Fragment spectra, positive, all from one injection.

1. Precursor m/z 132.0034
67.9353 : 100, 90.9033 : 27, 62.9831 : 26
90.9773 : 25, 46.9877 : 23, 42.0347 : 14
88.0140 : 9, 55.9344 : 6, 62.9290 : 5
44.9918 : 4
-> Likely inorganic or metal-containing ion.

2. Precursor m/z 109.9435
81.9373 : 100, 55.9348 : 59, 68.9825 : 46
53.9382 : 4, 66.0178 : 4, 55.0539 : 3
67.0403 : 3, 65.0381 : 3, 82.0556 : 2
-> Likely inorganic or metal-containing ion.

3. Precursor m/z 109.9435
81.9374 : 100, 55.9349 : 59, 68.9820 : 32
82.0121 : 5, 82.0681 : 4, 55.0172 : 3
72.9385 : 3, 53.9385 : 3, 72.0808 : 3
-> Likely inorganic or metal-containing ion.

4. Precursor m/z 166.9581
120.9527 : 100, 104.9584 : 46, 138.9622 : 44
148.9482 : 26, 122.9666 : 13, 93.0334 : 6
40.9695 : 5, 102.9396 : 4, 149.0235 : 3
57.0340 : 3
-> Likely inorganic or metal-containing ion.

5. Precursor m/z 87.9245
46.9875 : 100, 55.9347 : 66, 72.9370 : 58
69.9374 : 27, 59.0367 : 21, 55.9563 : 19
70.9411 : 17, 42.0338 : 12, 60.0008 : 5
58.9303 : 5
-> Likely inorganic or metal-containing ion.

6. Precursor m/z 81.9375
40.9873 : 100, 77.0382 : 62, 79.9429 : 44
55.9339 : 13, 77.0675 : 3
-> Likely inorganic or metal-containing ion.

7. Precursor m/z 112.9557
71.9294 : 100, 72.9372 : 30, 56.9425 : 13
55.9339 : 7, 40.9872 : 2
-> Likely inorganic or metal-containing ion.

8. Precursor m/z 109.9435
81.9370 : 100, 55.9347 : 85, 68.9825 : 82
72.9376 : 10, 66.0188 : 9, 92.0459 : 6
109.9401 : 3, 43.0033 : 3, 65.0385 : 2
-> Likely inorganic or metal-containing ion.

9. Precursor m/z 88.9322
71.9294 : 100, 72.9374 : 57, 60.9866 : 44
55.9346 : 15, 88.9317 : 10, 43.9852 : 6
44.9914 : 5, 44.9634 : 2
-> Likely inorganic or metal-containing ion.

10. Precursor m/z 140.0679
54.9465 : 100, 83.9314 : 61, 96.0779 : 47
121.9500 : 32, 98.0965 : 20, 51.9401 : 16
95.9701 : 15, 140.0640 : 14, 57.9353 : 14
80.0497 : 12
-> Precursor loses CO2 to 96.0779.

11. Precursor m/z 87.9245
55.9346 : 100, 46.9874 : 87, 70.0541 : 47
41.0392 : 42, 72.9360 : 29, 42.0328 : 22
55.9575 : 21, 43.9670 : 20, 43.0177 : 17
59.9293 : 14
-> Likely inorganic or metal-containing ion.

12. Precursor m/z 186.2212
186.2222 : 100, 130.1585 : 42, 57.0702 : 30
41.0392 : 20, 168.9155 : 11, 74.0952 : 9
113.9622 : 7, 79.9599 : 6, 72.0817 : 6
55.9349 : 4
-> Ion formula probably C12H28N+. The call may need more than this one scan.
Assigned peaks: 186.2222: C12H28N+ (precursor); 130.1585: C8H20N+ (C4H8 lost); 57.0702: C4H9+ (C8H19N lost); 41.0392: C3H5+ (C9H23N lost)

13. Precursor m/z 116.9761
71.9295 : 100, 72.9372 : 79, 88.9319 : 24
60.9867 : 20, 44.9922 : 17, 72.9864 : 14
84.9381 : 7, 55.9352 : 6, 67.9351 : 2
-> Likely inorganic or metal-containing ion.

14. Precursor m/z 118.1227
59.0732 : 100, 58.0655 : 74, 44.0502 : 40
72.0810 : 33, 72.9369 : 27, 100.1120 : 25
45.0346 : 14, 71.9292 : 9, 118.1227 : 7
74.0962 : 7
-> [M+H]+ of C6H15NO; best candidate, uncertain: N,N-Diethylethanolamine, CCN(CC)CCO. The call may need more than this one scan.
Assigned peaks: 118.1227: C6H16NO+ (precursor); 100.1120: C6H14N+ (H2O lost); 74.0962: C4H12N+ (C2H4O lost); 72.0810: C4H10N+ (C2H6O lost); 58.0655: C3H8N+ (C3H8O lost); 44.0502: C2H6N+ (C4H10O lost)
Ranked candidates for C6H15NO [M+H]+: N,N-Diethylethanolamine, CCN(CC)CCO, p=0.57; something else, p=0.43

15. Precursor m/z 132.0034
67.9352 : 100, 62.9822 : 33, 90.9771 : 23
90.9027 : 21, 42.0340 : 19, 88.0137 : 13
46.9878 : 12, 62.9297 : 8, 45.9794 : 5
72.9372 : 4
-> Likely inorganic or metal-containing ion.

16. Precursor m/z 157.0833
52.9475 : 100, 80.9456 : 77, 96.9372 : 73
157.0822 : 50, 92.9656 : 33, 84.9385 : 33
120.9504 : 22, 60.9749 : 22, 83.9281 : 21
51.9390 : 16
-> Likely inorganic or metal-containing ion.

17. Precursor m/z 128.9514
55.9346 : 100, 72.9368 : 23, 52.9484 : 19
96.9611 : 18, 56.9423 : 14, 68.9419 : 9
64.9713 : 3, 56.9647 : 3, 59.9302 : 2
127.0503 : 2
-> Likely inorganic or metal-containing ion.

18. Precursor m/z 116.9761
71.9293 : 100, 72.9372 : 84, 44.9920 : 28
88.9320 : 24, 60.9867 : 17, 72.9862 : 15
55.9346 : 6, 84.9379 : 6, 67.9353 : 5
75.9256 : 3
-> Likely inorganic or metal-containing ion.

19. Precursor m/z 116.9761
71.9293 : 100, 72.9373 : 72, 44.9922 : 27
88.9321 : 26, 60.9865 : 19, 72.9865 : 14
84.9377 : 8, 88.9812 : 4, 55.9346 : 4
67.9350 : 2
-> Likely inorganic or metal-containing ion.

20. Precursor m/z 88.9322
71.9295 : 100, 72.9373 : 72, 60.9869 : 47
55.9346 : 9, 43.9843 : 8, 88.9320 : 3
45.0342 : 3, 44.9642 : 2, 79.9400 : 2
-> Likely inorganic or metal-containing ion.

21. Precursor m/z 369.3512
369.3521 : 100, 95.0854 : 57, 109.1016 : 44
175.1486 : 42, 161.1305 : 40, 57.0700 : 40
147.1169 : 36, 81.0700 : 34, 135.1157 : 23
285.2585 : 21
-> Tentatively 5-beta-cholestan-3-beta,6-beta-diol, CC(C)CCCC(C)C1CCC2C3CC(O)C4CC(O)CCC4(C)C3CCC12C or a related isomer (C27H48O2, [M+H-2H2O]+). Class: Steroids and steroid derivatives.
Assigned peaks: 369.3521: C27H45+ (precursor); 175.1486: C13H19+ (C14H26 lost); 147.1169: C11H15+; 135.1157: C10H15+; 109.1016: C8H13+; 95.0854: C7H11+; 81.0700: C6H9+; 57.0700: C4H9+

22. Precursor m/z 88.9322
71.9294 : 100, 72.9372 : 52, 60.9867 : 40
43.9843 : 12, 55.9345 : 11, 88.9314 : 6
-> Likely inorganic or metal-containing ion.

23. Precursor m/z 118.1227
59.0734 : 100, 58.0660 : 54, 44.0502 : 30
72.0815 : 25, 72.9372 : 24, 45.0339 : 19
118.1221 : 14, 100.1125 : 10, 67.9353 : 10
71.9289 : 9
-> [M+H]+ of C6H15NO; best candidate, uncertain: N,N-Diethylethanolamine, CCN(CC)CCO. The call may need more than this one scan.
Assigned peaks: 118.1221: C6H16NO+ (precursor); 100.1125: C6H14N+ (H2O lost); 72.0815: C4H10N+ (C2H6O lost); 58.0660: C3H8N+ (C3H8O lost); 45.0339: C2H5O+ (C4H11N lost); 44.0502: C2H6N+ (C4H10O lost)
Ranked candidates for C6H15NO [M+H]+: N,N-Diethylethanolamine, CCN(CC)CCO, p=0.55; something else, p=0.45

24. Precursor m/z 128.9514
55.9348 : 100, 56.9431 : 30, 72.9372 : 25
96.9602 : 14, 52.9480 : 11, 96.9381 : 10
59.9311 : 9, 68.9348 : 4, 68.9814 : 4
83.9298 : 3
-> Likely inorganic or metal-containing ion.

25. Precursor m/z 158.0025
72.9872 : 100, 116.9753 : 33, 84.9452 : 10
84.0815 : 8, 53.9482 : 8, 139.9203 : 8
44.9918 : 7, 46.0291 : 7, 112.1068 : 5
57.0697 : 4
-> Likely inorganic or metal-containing ion.

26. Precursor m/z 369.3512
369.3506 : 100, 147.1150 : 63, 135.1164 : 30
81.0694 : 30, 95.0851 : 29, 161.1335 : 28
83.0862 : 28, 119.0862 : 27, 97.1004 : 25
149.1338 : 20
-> Composition C27H45+; not identified further. Class: Steroids and steroid derivatives.
Assigned peaks: 369.3506: C27H45+ (precursor); 135.1164: C10H15+; 119.0862: C9H11+; 97.1004: C7H13+; 95.0851: C7H11+; 83.0862: C6H11+; 81.0694: C6H9+
Ranked candidates: Cholesterol, CC(C)CCCC(C)C1CCC2C3CC=C4CC(O)CCC4(C)C3CCC12C as [M+H-H2O]+, p=0.07; Cholesta-3,5-diene, CC(C)CCCC(C)C1CCC2C3CC=C4C=CCCC4(C)C3CCC12C as [M+H]+, p=0.05; Cholestan-3-One, CC(C)CCCC(C)C1CCC2C3CCC4CC(=O)CCC4(C)C3CCC12C as [M+H-H2O]+, p=0.04; C=C(CCCC(C)C)C1CCC2C3CC=C4CCCCC4(C)C3CCC12C as [M+H]+, p=0.04; something else, p=0.80

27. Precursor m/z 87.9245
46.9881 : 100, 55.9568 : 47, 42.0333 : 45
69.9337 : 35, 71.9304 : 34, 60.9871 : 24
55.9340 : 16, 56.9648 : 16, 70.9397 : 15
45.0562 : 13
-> Likely inorganic or metal-containing ion.

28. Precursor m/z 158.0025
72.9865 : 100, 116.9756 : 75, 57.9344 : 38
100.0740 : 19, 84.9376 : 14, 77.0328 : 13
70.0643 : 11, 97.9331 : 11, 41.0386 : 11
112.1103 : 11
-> Likely inorganic or metal-containing ion.

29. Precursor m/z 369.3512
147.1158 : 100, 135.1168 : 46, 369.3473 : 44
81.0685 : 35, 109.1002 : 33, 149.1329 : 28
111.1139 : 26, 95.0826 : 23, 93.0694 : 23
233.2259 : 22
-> Tentatively 5-beta-cholestan-3-beta,6-beta-diol, CC(C)CCCC(C)C1CCC2C3CC(O)C4CC(O)CCC4(C)C3CCC12C or a related isomer (C27H48O2, [M+H-2H2O]+). Class: Steroids and steroid derivatives.
Assigned peaks: 369.3473: C27H45+ (precursor); 233.2259: C17H29+ (C10H16 lost); 149.1329: C11H17+; 147.1158: C11H15+; 135.1168: C10H15+; 109.1002: C8H13+; 93.0694: C7H9+

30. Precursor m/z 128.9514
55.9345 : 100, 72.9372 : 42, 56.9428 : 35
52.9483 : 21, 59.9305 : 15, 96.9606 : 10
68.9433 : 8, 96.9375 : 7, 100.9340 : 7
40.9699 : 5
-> Likely inorganic or metal-containing ion.

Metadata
Source: Homo sapiens
Mass spectrometer: 6545 Q-TOF LC/MS
Project: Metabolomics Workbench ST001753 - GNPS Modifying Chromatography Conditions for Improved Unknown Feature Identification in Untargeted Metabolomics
